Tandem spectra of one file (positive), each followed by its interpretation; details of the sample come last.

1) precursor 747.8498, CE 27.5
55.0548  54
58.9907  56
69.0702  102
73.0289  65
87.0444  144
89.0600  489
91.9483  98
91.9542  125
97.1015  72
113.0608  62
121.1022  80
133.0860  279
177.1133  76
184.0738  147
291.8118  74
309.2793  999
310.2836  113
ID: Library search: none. No formula scored well. Low-mass fragments fit 121.1022 C9H13+, 97.1015 C7H13+, 89.0600 C4H9O2+, 87.0444 C4H7O2+, 73.0289 C3H5O2+, 69.0702 C5H9+, 55.0548 C4H7+. The spectrum may be mixed. RT 7.1 min.

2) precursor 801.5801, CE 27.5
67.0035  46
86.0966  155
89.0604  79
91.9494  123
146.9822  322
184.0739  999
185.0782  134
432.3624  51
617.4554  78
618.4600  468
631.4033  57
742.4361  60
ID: A weak lead: PC 36:3;O, C44H82NO9P, [M+H]+. What was isolated is the M+1 isotope of that ion. The spectrum may be mixed. RT 7.1 min.

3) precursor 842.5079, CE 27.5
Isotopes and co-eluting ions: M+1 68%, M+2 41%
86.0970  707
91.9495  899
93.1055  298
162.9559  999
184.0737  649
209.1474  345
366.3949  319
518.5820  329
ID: Probably PC 38:7, C46H78NO8P, as [M+K]+. Another ion of the same compound would help confirm this. RT 7.1 min.
Peaks: 86.0970 C5H12N+; 162.9559 C2H5KO4P+

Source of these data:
Instrument: Thermo Q Exactive Orbitrap
Sample metadata: run type: pooled QC; chromatography: Reversed phase; Thermo Acclaim C30 (150 x 2.1mm,3um); material: Blood (plasma)
Title: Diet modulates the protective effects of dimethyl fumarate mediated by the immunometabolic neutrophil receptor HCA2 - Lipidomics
